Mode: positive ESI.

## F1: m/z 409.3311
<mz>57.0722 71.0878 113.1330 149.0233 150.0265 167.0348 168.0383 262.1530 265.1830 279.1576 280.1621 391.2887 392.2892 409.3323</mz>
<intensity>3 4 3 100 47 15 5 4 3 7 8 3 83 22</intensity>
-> Tentative composition C25H45O4+. This scan alone may not settle the call. Retention time: 4.9 min.

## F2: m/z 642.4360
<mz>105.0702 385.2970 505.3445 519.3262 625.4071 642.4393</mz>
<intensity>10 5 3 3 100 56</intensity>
<ann>"C8H9+" "C22H41O5+" "" "" "C38H57O7+ loss of NH3" "C38H60NO7+ (precursor)"</ann>
-> Tentative composition C38H60NO7+. Confidence 0.51. Retention time: 4.9 min.
Chance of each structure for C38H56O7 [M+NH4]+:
- CCCCCCCCCCCCCCCC(=O)OCC(O)C1OC(c2ccc(C)cc2)OC2COC(c3ccc(C)cc3)OC21 (in silico) 0.10
- not listed 0.90

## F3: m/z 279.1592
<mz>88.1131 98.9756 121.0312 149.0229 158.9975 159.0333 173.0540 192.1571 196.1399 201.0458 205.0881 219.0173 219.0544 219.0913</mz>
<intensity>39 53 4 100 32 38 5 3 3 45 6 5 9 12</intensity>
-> Reads as calcium adduct ion (CaC10H27N2O4+). Confidence 0.73. Retention time: 5.0 min.

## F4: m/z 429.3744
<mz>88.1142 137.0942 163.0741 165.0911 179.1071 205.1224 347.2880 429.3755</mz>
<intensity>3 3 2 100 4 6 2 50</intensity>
<ann>"" "" "" "C10H13O2+" "C11H15O2+" "C13H17O2+" "" "C29H49O2+ (precursor)"</ann>
-> C29H49O2+; most likely C29H48O2 as [M+H]+. No structure assigned. Class: Prenol lipids. Confidence 0.83. Retention time: 5.0 min.
Chance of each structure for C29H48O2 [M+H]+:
- Cc1c(C)c2c(c(C)c1O)CCC(C)(C=CCC(C)CCCC(C)CCCC(C)C)O2 0.19
- Cc1c(C)c2c(c(C)c1O)CCC(C)(CCCC(C)CCCC(C)CCC1CC1C)O2 0.05
- C=C(C)C(CCC(C)CCCC(C)C)CCC1(C)CCc2c(C)c(O)c(C)c(C)c2O1 0.04
- CCCCCCCCCCCCCC=CCC1(C)CCc2c(C)c(O)c(C)c(C)c2O1 0.03
- not listed 0.69

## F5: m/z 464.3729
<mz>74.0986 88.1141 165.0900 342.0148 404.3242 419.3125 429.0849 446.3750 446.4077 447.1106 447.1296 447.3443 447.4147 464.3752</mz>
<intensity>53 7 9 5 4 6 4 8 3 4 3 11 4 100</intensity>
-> Tentative composition C28H50NO4+. This scan alone may not settle the call. Retention time: 5.0 min.

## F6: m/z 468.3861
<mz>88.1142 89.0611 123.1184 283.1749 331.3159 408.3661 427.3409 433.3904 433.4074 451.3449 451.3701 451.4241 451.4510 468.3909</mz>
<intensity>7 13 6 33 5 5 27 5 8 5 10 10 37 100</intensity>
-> Ion formula C24H54NO7+; adduct and structure open. This scan alone may not settle the call. Retention time: 5.0 min.

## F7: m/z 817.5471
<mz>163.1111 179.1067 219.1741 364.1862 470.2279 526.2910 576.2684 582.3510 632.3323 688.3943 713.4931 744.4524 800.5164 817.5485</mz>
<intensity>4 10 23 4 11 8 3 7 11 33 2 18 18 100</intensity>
<ann>"C11H15O+" "C11H15O2+" "C15H23O+" "C18H26N3O5+" "C25H32N3O6+" "C29H40N3O6+" "C32H38N3O7+" "C33H48N3O6+" "C36H46N3O7+ loss of C12H27N" "C40H54N3O7+ loss of C8H19N" "C45H65N2O5+ loss of C3H8N2O2" "" "C48H70N3O7+ loss of NH3" "C48H73N4O7+ (precursor)"</ann>
-> Tentative composition C48H73N4O7+. This scan alone may not settle the call. Confidence 0.70. Retention time: 5.0 min.

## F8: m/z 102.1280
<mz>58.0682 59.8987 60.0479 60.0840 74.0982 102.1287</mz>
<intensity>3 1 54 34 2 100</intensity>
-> Tentative composition C6H16N+. Retention time: 5.0 min.

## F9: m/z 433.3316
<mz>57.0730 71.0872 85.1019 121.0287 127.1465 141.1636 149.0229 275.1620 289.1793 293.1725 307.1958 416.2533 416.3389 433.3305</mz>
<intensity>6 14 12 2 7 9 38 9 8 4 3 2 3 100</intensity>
<ann>"" "" "C6H13+" "C7H5O2+" "" "C10H21+" "C8H5O3+" "" "C18H25O3+ loss of C9H20O" "" "" "" "" "C27H45O4+ (precursor)"</ann>
-> Ion formula C27H45O4+; adduct and structure open. This scan alone may not settle the call. Confidence 0.96. Retention time: 5.0 min.

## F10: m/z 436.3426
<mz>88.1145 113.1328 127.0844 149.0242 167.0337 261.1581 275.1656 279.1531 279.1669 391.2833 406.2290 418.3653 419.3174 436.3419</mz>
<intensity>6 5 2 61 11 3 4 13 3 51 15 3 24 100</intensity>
<ann>"" "C8H17+" "" "C8H5O3+" "C8H7O4+" "" "" "" "" "C24H39O4+ loss of C2H7N" "" "" "C26H43O4+ loss of NH3" "C26H46NO4+ (precursor)"</ann>
-> Likely Diisononyl phthalate, CC(C)CCCCCCOC(=O)c1ccccc1C(=O)OCCCCCCC(C)C or a close isomer (C26H42O4, [M+NH4]+). Class: Benzene and substituted derivatives. Confidence 0.75. Retention time: 5.0 min.
Chance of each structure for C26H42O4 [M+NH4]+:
- Diisononyl phthalate, CC(C)CCCCCCOC(=O)c1ccccc1C(=O)OCCCCCCC(C)C 0.75
- Bis(3,5,5-trimethylhexyl) phthalate, CC(CCOC(=O)c1ccccc1C(=O)OCCC(C)CC(C)(C)C)CC(C)(C)C 0.06
- Dinonyl phthalate, CCCCCCCCCOC(=O)c1ccccc1C(=O)OCCCCCCCCC 0.03
- not listed 0.16

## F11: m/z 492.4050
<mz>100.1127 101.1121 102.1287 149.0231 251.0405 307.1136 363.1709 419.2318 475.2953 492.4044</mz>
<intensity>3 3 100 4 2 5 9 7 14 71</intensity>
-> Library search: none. Tentative formulas, best first: C30H54NO4+ (36% of fragment height). Small ions: 102.1287 C6H16N+. Retention time: 5.0 min.

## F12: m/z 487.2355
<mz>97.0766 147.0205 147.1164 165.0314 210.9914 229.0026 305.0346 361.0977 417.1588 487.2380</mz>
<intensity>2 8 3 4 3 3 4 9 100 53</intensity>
<ann>"" "C5H8O3P+" "" "" "" "" "" "C15H23O6P2+ loss of C9H18" "C19H31O6P2+ loss of C5H10" "C24H41O6P2+ (precursor)"</ann>
-> C24H41O6P2+; most likely C24H40O6P2 as [M+H]+. No structure assigned. Confidence 0.78. Retention time: 5.1 min.
Chance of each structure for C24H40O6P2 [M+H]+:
- CC(C)(C)COP1OCC2(CO1)COP(Oc1ccc(C(C)(C)C)cc1C(C)(C)C)OC2 (in silico) 0.20
- not listed 0.80

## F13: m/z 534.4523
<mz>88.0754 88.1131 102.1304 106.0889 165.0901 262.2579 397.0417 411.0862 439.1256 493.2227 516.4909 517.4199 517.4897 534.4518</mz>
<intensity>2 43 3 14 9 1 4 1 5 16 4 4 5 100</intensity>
<ann>"C4H10NO+" "C5H14N+" "" "" "C10H13O2+" "" "" "" "" "" "" "" "" "C33H60NO4+ (precursor)"</ann>
-> Tentative composition C33H60NO4+. This scan alone may not settle the call. Confidence 0.75. Retention time: 5.4 min.

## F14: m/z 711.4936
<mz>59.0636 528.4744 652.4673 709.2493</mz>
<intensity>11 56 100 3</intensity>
<ann>"" "" "C41H64O6+•" ""</ann>
-> Tentative composition C42H67N2O7+. This ion alone may not settle the call. Confidence 0.82. Retention time: 5.4 min.

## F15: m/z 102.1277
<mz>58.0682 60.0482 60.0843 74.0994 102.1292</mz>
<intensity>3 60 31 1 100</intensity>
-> Tentative composition C6H16N+. Retention time: 5.4 min.

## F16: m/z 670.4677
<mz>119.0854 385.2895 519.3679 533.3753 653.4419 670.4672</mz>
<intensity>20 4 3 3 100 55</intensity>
<ann>"C9H11+" "" "" "" "C40H61O7+ loss of NH3" "C40H64NO7+ (precursor)"</ann>
-> C40H64NO7+; most likely C40H60O7 as [M+NH4]+. No structure assigned. Confidence 0.79. Retention time: 5.4 min.
Chance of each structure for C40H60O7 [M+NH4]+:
- CCCCCCCCCCCCCCCCCC(=O)OCC(O)C1OC(c2ccc(C)cc2)OC2COC(c3ccc(C)cc3)OC21 0.30
- CCCCCCCCCCCCCCCCCC(=O)OCC(O)C1OC(c2ccc(C)c(C)c2)OC2COC(c3ccccc3)OC21 (in silico) 0.03
- CCCCCCCCCCCCCCCC(=O)OCC(O)C1OC(c2ccc(CC)cc2)OC2COC(c3ccc(CC)cc3)OC21 (in silico) 0.03
- not listed 0.64

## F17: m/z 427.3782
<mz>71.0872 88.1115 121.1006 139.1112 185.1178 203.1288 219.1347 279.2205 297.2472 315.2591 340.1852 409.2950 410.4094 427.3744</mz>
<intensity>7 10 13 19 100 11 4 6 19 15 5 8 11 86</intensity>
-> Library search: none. Tentative formulas, best first: C26H51O4+ (45% of fragment height). Top candidate: [M+H]+ of C26H50O4. Assuming C26H51O4+: peaks explained: 203.1288 C10H19O4+, 185.1178 C10H17O3+, 139.1112 C9H15O+, 121.1006 C9H13+. Retention time: 5.4 min.

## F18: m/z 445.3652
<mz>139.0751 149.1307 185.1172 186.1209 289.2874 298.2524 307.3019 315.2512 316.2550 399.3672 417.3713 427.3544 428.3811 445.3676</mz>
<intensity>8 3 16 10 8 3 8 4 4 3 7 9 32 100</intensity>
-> Tentative composition C29H49O3+. This scan alone may not settle the call. Retention time: 5.5 min.

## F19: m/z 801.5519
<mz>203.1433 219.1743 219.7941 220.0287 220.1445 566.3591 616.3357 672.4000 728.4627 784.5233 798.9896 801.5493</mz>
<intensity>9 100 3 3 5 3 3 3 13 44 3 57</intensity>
<ann>"C14H19O+" "C15H23O+" "" "" "C12H18N3O+" "" "" "" "C44H62N3O6+ loss of C4H11N" "C48H70N3O6+ loss of NH3" "" "C48H73N4O6+ (precursor)"</ann>
-> Tentatively Irganox 3114, CC(C)(C)c1cc(Cn2c(=O)n(Cc3cc(C(C)(C)C)c(O)c(C(C)(C)C)c3)c(=O)n(Cc3cc(C(C)(C)C)c(O)c(C(C)(C)C)c3)c2=O)cc(C(C)(C)C)c1O (C48H69N3O6, [M+NH4]+). Class: Benzene and substituted derivatives. Confidence 0.66. Retention time: 5.6 min.
Chance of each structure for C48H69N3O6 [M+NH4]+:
- Irganox 3114, CC(C)(C)c1cc(Cn2c(=O)n(Cc3cc(C(C)(C)C)c(O)c(C(C)(C)C)c3)c(=O)n(Cc3cc(C(C)(C)C)c(O)c(C(C)(C)C)c3)c2=O)cc(C(C)(C)C)c1O 0.66
- not listed 0.34

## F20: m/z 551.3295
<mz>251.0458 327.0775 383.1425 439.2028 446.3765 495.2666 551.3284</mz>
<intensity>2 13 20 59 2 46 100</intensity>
<ann>"" "C18H16O4P+" "C22H24O4P+ loss of C12H24" "C26H32O4P+ loss of C8H16" "" "C30H40O4P+ loss of C4H8" "C34H48O4P+ (precursor)"</ann>
-> Tentatively bis(2,4-ditert-butylphenyl) phenyl phosphate, CC(C)(C)c1ccc(OP(=O)(Oc2ccccc2)Oc2ccc(C(C)(C)C)cc2C(C)(C)C)c(C(C)(C)C)c1 (C34H47O4P, [M+H]+). Class: Organic phosphoric acids and derivatives. Confidence 0.55. Retention time: 5.6 min.
Chance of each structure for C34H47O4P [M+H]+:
- bis(2,4-ditert-butylphenyl) phenyl phosphate, CC(C)(C)c1ccc(OP(=O)(Oc2ccccc2)Oc2ccc(C(C)(C)C)cc2C(C)(C)C)c(C(C)(C)C)c1 0.55
- not listed 0.45

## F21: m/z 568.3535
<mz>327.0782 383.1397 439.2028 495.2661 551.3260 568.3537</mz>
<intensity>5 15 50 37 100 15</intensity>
<ann>"C18H16O4P+" "C22H24O4P+ loss of C12H27N" "C26H32O4P+ loss of C8H19N" "C30H40O4P+ loss of C4H11N" "C34H48O4P+ loss of NH3" "C34H51NO4P+ (precursor)"</ann>
-> C34H51NO4P+; most likely C34H47O4P as [M+NH4]+. No structure assigned. Confidence 0.90. Retention time: 5.6 min.
Chance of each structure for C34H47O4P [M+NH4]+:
- bis(2,4-ditert-butylphenyl) phenyl phosphate, CC(C)(C)c1ccc(OP(=O)(Oc2ccccc2)Oc2ccc(C(C)(C)C)cc2C(C)(C)C)c(C(C)(C)C)c1 0.22
- CC(C)(C)c1ccc(OP(=O)(Oc2ccc(C(C)(C)C)cc2)Oc2ccc(C(C)(C)C)cc2C(C)(C)C)cc1 (in silico) 0.12
- not listed 0.66

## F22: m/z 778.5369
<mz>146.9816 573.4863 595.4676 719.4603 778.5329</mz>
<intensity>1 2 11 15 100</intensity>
<ann>"C2H5NaO4P+" "" "" "C39H69NaO8P+ loss of C3H9N" "C42H78NNaO8P+ (precursor)"</ann>
-> Tentative composition C42H78NNaO8P+. Confidence 0.51. Retention time: 5.7 min.

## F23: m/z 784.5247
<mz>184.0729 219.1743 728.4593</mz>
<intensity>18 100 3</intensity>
<ann>"" "C15H23O+" ""</ann>
-> Tentatively Irganox 3114, CC(C)(C)c1cc(Cn2c(=O)n(Cc3cc(C(C)(C)C)c(O)c(C(C)(C)C)c3)c(=O)n(Cc3cc(C(C)(C)C)c(O)c(C(C)(C)C)c3)c2=O)cc(C(C)(C)C)c1O (C48H69N3O6, [M+H]+). Class: Benzene and substituted derivatives. Confidence 0.60. Retention time: 5.7 min.
Chance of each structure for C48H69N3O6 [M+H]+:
- Irganox 3114, CC(C)(C)c1cc(Cn2c(=O)n(Cc3cc(C(C)(C)C)c(O)c(C(C)(C)C)c3)c(=O)n(Cc3cc(C(C)(C)C)c(O)c(C(C)(C)C)c3)c2=O)cc(C(C)(C)C)c1O 0.60
- CC(C)(C)c1cc(Cn2c(=O)n(Cc3cc(C(C)(C)C)c(O)c(C(C)(C)C)c3)c(=O)n(Cc3ccc(C(C)(C)C)c(O)c3C(C)(C)C)c2=O)cc(C(C)(C)C)c1O 0.03
- not listed 0.37

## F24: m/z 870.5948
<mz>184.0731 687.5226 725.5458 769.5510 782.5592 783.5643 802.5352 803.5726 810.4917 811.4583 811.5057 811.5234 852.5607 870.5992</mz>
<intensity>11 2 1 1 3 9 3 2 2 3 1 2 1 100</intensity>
<ann>"C5H15NO4P+" "" "" "C47H78O6P+ loss of C4H7NO2" "" "" "C46H77NO8P+ loss of C5H8" "" "" "" "" "C48H76O8P+ loss of C3H9N" "" "C51H85NO8P+ (precursor)"</ann>
-> Tentative composition C51H85NO8P+. Retention time: 5.7 min.

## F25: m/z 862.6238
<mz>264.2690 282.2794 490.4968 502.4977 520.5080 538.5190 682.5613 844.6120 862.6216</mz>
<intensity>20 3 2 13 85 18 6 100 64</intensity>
<ann>"C18H34N+" "" "" "C34H64NO+" "C34H66NO2+" "C34H68NO3+" "C40H76NO7+ loss of C6H12O6" "C46H86NO12+ loss of H2O" "C46H88NO13+ (precursor)"</ann>
-> Tentatively the lipid Hex2Cer 34:1;O2 (C46H87NO13, [M+H]+). Confidence 0.67. Retention time: 5.9 min.

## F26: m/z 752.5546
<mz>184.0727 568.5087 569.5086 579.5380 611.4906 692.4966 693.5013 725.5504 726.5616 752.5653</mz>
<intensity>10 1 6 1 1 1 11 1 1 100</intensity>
<ann>"C5H15NO4P+" "C38H66NO2+ loss of C5H13O5P" "" "" "" "" "" "C42H78O7P+ loss of HCN" "" "C43H79NO7P+ (precursor)"</ann>
-> Tentative composition C43H79NO7P+. Class: Glycerophospholipids. Confidence 0.85. Retention time: 5.9 min.

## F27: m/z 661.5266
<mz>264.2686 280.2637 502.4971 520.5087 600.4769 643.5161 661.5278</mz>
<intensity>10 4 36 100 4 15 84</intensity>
<ann>"C18H34N+" "C18H34NO+" "C34H64NO+ loss of C2H10NO5P" "C34H66NO2+ loss of C2H8NO4P" "C34H67NO5P+ loss of C2H7NO" "C36H72N2O5P+ loss of H2O" "C36H74N2O6P+ (precursor)"</ann>
-> Probably PE-Cer 34:1;O2, C36H73N2O6P, as [M+H]+. Confidence 0.73. Retention time: 5.9 min.

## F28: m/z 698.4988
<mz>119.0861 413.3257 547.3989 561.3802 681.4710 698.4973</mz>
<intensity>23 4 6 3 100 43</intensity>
<ann>"C9H11+" "" "C33H55O6+ loss of C9H13NO" "" "C42H65O7+ loss of NH3" "C42H68NO7+ (precursor)"</ann>
-> Tentative composition C42H68NO7+. Confidence 0.58. Retention time: 6.1 min.
Chance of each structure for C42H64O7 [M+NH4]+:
- CCCCCCCCCCCCCCCCCC(=O)OCC(O)C1OC(c2ccc(C)c(C)c2)OC2COC(c3ccc(C)c(C)c3)OC21 0.14
- not listed 0.86

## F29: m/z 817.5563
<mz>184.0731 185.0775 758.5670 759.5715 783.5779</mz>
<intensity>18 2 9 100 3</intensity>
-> Tentative composition C45H80NNaO8P+. The selected precursor is its M+1 isotope peak. Retention time: 6.1 min.

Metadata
Organism or sample type: Homo sapiens
Treatment: rest
Material: plasma
Clinical group: scleroderma with PAH
Method: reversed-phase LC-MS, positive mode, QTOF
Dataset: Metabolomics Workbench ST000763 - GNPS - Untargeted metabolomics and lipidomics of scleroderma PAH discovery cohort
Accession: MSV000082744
